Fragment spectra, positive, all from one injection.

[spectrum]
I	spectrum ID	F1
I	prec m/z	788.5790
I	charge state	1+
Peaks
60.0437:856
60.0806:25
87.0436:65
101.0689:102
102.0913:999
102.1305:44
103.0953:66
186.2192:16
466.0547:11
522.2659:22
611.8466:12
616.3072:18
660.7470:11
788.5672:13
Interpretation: Low-mass fragments fit 102.0913 C5H12NO+, 87.0436 C4H7O2+, 60.0437 C2H6NO+. Observed at 9.1 min.

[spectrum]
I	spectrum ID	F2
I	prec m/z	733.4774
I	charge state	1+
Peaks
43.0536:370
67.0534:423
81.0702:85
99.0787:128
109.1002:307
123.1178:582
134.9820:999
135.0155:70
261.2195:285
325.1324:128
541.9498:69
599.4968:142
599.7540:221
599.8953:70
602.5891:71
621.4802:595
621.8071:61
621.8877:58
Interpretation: [M+Na]+ of C40H71O8P; a weak lead is CCCCCC=CCC=CCCCCCCCC(=O)OCC(COP(=O)(O)OC)OC(=O)CCCCCCCC=CCC=CCCCCC or something close to it. A better scan would help confirm this. Confidence 0.58. Observed at 9.3 min.
Fragment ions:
  43.0536 C3H7+
  67.0534 C5H7+
  81.0702 C6H9+
  109.1002 C8H13+
  134.9820 CH5NaO4P+
Chance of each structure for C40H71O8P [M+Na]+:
  CCCCCC=CCC=CCCCCCCCC(=O)OCC(COP(=O)(O)OC)OC(=O)CCCCCCCC=CCC=CCCCCC, p=0.58
  CCC=CCC=CCC=CCCCCCCCCCC(=O)OC(COC(=O)CCCCCCCC=CCCCCCC)COP(=O)(O)OC, p=0.03
  something else, p=0.39

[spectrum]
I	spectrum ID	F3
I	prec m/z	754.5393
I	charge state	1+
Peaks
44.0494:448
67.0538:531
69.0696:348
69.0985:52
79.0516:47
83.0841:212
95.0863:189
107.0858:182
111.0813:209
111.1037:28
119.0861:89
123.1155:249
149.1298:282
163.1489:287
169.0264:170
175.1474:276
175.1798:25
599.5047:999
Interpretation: Likely formula C42H76NO8P ([M+H]+, ion C42H77NO8P+). Class: Glycerophospholipids. Confidence 0.75. Observed at 9.1 min.
Fragment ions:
  44.0494 C2H6N+
  67.0538 C5H7+
  69.0696 C5H9+
  95.0863 C7H11+
  107.0858 C8H11+
  119.0861 C9H11+
  123.1155 C9H15+
  169.0264 C4H10O5P+
  175.1474 C13H19+
  599.5047 C39H67O4+
Chance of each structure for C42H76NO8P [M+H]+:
  CCCCCC=CCC=CCCCCCCCC(=O)OCC(COP(=O)(O)OCCNC)OC(=O)CCCCCCCC=CCC=CCCCCC, p=0.17
  CCCCCC=CCC=CCC=CCCCCCCC(=O)OCC(COP(=O)(O)OCCNC)OC(=O)CCCCCCCC=CCCCCCC, p=0.07
  CCC=CCC=CCC=CCCCCCCCC(=O)OCC(COP(=O)(O)OCCNC)OC(=O)CCCCCCCCCC=CCCCCCC, p=0.05
  CCCCCC=CCC=CCC=CCCCCC(=O)OC(COC(=O)CCCCCCCCCC=CCCCCCC)COP(=O)(O)OCCNC, p=0.03
  something else, p=0.68

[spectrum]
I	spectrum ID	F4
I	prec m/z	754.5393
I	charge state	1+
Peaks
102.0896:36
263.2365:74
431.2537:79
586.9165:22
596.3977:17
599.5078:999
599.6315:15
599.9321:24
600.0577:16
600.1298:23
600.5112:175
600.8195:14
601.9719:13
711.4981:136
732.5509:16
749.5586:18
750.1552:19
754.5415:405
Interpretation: Best ion formula, uncertain: C42H77NO8P+. Observed at 9.2 min.

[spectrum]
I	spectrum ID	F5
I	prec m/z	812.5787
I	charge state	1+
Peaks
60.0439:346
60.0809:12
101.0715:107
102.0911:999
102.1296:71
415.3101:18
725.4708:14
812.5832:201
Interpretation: Low-mass fragments fit 101.0715 C4H9N2O+, 60.0439 C2H6NO+. Observed at 9.1 min.

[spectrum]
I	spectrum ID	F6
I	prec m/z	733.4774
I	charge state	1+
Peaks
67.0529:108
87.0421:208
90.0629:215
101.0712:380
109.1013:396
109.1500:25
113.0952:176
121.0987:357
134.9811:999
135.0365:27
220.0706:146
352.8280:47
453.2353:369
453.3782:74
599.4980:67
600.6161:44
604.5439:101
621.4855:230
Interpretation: Likely formula C40H71O8P ([M+Na]+, ion C40H71NaO8P+). Confidence 0.74. Observed at 9.2 min.
Fragment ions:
  109.1013 C8H13+
  113.0952 C7H13O+
  134.9811 CH5NaO4P+
  220.0706 C10H13NaO4+•
  453.2353 C22H39NaO6P+
Chance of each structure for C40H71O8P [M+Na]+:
  CCC=CCC=CCC=CCC=CCCC(=O)OC(COC(=O)CCCCCCCCCCCCCCCCCCC)COP(=O)(O)OC, p=0.17
  something else, p=0.83

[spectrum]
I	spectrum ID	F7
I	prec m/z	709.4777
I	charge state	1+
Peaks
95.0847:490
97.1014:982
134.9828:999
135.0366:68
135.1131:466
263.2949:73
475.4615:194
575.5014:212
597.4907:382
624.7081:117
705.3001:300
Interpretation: [M+Na]+ of C38H71O8P; probably CCCCCC=CCC=CCCCCCCCC(=O)OC(COC(=O)CCCCCCCCCCCCCCC)COP(=O)(O)OC or a near isomer. Class: Glycerophospholipids. Confidence 0.82. Observed at 9.3 min.
Fragment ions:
  95.0847 C7H11+
  97.1014 C7H13+
  134.9828 C3H4O4P+
Chance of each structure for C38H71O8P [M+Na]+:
  CCCCCC=CCC=CCCCCCCCC(=O)OC(COC(=O)CCCCCCCCCCCCCCC)COP(=O)(O)OC, p=0.16
  CCCC=CCCCCCCCC(=O)OCC(COP(=O)(O)OC)OC(=O)CCCCCCCCCC=CCCCCCCCCC, p=0.06
  CCCCC=CCCCCCCCCCC(=O)OC(COC(=O)CCCCCCCCCC=CCCCCCC)COP(=O)(O)OC, p=0.06
  something else, p=0.72

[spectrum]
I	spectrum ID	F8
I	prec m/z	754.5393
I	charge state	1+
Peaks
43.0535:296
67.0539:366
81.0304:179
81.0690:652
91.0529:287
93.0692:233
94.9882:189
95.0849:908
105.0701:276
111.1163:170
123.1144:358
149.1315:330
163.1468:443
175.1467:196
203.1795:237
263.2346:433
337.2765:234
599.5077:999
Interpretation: Best ion formula, uncertain: C42H77NO8P+. Class: Glycerophospholipids. Confidence 0.83. Observed at 9.2 min.
Fragment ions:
  43.0535 C3H7+
  67.0539 C5H7+
  81.0690 C6H9+
  91.0529 C7H7+
  93.0692 C7H9+
  94.9882 CH4O3P+
  95.0849 C7H11+
  105.0701 C8H9+
  111.1163 C8H15+
  149.1315 C11H17+
  163.1468 C12H19+
  175.1467 C13H19+
  203.1795 C15H23+
  263.2346 C18H31O+
  337.2765 C24H35N+•

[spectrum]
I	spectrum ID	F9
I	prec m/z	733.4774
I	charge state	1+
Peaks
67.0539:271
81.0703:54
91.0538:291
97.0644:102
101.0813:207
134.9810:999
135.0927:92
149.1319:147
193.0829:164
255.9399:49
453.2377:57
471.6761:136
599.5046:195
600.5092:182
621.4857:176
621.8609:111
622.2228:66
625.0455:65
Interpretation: Best ion formula, uncertain: C40H71NaO8P+. Confidence 0.58. Observed at 9.1 min.
Fragment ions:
  67.0539 C5H7+
  81.0703 C6H9+
  91.0538 C7H7+
  97.0644 C6H9O+
  134.9810 CH5NaO4P+
  149.1319 C11H17+
  193.0829 C9H14NaO3+
  599.5046 C39H67O4+

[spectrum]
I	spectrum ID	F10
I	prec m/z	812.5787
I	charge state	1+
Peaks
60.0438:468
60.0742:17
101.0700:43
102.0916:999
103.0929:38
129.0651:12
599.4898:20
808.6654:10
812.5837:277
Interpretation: Low-mass fragments fit 102.0916 C5H12NO+, 60.0438 C2H6NO+. Observed at 9.1 min.

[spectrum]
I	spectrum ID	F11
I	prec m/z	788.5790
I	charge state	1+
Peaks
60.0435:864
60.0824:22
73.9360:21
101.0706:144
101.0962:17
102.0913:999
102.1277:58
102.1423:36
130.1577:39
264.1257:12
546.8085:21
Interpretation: Low-mass fragments fit 102.1277 C6H16N+, 102.0913 C5H12NO+, 101.0706 C4H9N2O+, 60.0435 C2H6NO+. Observed at 9.3 min.

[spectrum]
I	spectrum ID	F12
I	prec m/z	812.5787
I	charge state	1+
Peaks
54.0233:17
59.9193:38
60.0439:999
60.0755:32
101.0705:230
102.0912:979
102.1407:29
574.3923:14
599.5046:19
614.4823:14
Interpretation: Low-mass fragments fit 101.0705 C4H9N2O+, 60.0439 C2H6NO+. Observed at 9.1 min.

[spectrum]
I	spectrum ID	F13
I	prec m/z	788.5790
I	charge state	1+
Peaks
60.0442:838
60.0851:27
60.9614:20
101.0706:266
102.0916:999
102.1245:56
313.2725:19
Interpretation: Low-mass fragments fit 102.0916 C5H12NO+, 101.0706 C4H9N2O+, 60.0442 C2H6NO+. Observed at 9.2 min.

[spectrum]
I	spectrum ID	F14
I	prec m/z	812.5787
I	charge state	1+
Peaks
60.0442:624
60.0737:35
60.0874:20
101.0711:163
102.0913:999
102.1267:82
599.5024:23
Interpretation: Low-mass fragments fit 102.1267 C6H16N+, 102.0913 C5H12NO+, 101.0711 C4H9N2O+, 60.0442 C2H6NO+. Observed at 9.2 min.

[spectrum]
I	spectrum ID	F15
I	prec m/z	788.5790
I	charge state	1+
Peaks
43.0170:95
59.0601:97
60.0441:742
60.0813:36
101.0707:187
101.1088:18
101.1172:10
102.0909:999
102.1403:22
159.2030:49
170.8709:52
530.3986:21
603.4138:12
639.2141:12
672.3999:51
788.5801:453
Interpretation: Low-mass fragments fit 101.0707 C4H9N2O+, 60.0441 C2H6NO+, 59.0601 C2H7N2+, 43.0170 C2H3O+. Observed at 9.1 min.

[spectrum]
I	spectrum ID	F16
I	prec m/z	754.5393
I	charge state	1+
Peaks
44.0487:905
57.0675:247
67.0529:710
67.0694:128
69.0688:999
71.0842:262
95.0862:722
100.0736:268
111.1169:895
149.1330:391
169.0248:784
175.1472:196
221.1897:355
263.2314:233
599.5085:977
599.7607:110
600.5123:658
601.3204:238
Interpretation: Best ion formula, uncertain: C42H77NO8P+. Confidence 0.58. Observed at 9.3 min.
Fragment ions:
  44.0487 C2H6N+
  69.0688 C5H9+
  95.0862 C7H11+
  111.1169 C8H15+
  169.0248 C4H10O5P+
  175.1472 C13H19+
  221.1897 C15H25O+
  600.5123 C35H71NO4P+
Chance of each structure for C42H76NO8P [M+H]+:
  CCCCCC=CCC=CCCCCCCCC(=O)OCC(COP(=O)(O)OCCNC)OC(=O)CCCCCCCC=CCC=CCCCCC, p=0.20
  CCC=CCC=CCC=CCCCCCCCC(=O)OC(COC(=O)CCCCCCCC=CCCCCCCCC)COP(=O)(O)OCCNC, p=0.06
  CCC=CCC=CCC=CCCCCCCCC(=O)OC(COC(=O)CCCCCCCCCC=CCCCCCC)COP(=O)(O)OCCNC, p=0.04
  something else, p=0.70

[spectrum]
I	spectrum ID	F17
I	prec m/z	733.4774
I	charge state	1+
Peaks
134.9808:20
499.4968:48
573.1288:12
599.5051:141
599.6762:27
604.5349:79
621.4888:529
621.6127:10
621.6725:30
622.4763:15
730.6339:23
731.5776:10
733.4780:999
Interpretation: Best ion formula, uncertain: C40H71NaO8P+. A better scan would help confirm this. Observed at 9.2 min.

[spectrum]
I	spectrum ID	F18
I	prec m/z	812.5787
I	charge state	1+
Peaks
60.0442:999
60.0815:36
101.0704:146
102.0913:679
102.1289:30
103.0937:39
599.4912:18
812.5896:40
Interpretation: Low-mass fragments fit 102.0913 C5H12NO+, 101.0704 C4H9N2O+, 60.0442 C2H6NO+. Observed at 9.2 min.

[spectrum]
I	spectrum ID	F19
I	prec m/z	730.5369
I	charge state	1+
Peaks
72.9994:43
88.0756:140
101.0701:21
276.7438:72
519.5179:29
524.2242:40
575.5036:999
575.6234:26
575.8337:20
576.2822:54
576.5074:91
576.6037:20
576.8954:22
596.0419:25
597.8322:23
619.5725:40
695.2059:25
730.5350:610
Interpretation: Likely formula C40H76NO8P ([M+H]+, ion C40H77NO8P+). A better scan would help confirm this. Confidence 0.73. Observed at 9.1 min.
Fragment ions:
  88.0756 C4H10NO+
  575.5036 C37H67O4+
  730.5350 C40H77NO8P+ (precursor)
Chance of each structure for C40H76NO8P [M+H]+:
  PE-NMe(20:1(11Z)/14:1(9Z)), CCCCC=CCCCCCCCC(=O)OC(COC(=O)CCCCCCCCCC=CCCCCCCCC)COP(=O)(O)OCCNC, p=0.11
  PE-NMe(18:1(9Z)/16:1(9Z)), CCCCCCC=CCCCCCCCC(=O)OC(COC(=O)CCCCCCCC=CCCCCCCCC)COP(=O)(O)OCCNC, p=0.10
  PE-NMe(18:1(11Z)/16:1(9Z)), CCCCCCC=CCCCCCCCCCC(=O)OCC(COP(=O)(O)OCCNC)OC(=O)CCCCCCCC=CCCCCCC, p=0.03
  PE-NMe(16:1(9Z)/18:1(11Z)), CCCCCCC=CCCCCCCCCCC(=O)OC(COC(=O)CCCCCCCC=CCCCCCC)COP(=O)(O)OCCNC, p=0.03
  PE-NMe(14:1(9Z)/20:1(11Z)), CCCCC=CCCCCCCCC(=O)OCC(COP(=O)(O)OCCNC)OC(=O)CCCCCCCCCC=CCCCCCCCC, p=0.03
  something else, p=0.70

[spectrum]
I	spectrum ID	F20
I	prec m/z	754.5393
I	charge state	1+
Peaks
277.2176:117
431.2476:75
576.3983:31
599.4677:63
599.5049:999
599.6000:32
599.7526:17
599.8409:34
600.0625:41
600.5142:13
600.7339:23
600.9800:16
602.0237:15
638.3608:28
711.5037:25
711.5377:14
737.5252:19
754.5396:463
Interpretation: Best ion formula, uncertain: C42H77NO8P+. Confidence 0.79. Observed at 9.3 min.
Fragment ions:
  599.5049 C39H67O4+
  754.5396 C42H77NO8P+ (precursor)

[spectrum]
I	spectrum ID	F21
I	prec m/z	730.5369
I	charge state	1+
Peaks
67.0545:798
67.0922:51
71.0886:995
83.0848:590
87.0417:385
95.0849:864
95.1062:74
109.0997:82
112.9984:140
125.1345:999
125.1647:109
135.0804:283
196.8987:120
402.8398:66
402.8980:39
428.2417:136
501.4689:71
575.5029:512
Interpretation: Best ion formula, uncertain: C40H77NO8P+. Class: Glycerophospholipids. Confidence 0.81. Observed at 9.2 min.
Fragment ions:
  67.0545 C5H7+
  83.0848 C6H11+
  95.0849 C7H11+
  135.0804 C9H11O+
  428.2417 C18H39NO8P+
  575.5029 C37H67O4+

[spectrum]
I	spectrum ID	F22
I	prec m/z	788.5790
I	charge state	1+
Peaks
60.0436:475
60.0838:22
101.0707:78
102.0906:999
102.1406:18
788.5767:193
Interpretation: Low-mass fragments fit 101.0707 C4H9N2O+, 60.0436 C2H6NO+. Observed at 9.3 min.

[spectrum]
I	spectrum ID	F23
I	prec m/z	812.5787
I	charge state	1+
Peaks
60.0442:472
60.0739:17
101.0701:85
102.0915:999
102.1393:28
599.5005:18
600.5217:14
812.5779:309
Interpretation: Low-mass fragments fit 102.0915 C5H12NO+, 101.0701 C4H9N2O+, 60.0442 C2H6NO+. Observed at 9.1 min.

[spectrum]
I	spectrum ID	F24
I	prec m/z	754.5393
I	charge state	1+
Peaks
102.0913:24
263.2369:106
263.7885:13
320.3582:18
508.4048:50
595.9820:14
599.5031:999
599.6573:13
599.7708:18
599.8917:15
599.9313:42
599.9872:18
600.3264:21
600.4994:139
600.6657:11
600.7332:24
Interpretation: Best ion formula, uncertain: C42H77NO8P+. Class: Glycerophospholipids. Confidence 0.72. Observed at 9.3 min.
Fragment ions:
  263.2369 C18H31O+
  599.5031 C39H67O4+
  600.4994 C38H66NO4+
Chance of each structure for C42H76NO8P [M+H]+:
  CCCCCC=CCC=CCCCCCCCC(=O)OCC(COP(=O)(O)OCCNC)OC(=O)CCCCCCCC=CCC=CCCCCC, p=0.15
  something else, p=0.85

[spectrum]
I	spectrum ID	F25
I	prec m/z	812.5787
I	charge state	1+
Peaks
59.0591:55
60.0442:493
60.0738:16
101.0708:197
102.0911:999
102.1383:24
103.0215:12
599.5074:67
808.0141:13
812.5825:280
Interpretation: Low-mass fragments fit 101.0708 C4H9N2O+, 60.0442 C2H6NO+, 59.0591 C2H7N2+. Observed at 9.2 min.

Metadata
Organism: Thapsia garganica
Preparation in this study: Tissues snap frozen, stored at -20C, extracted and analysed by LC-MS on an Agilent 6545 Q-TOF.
Data set: Thapsia Chemical Defense
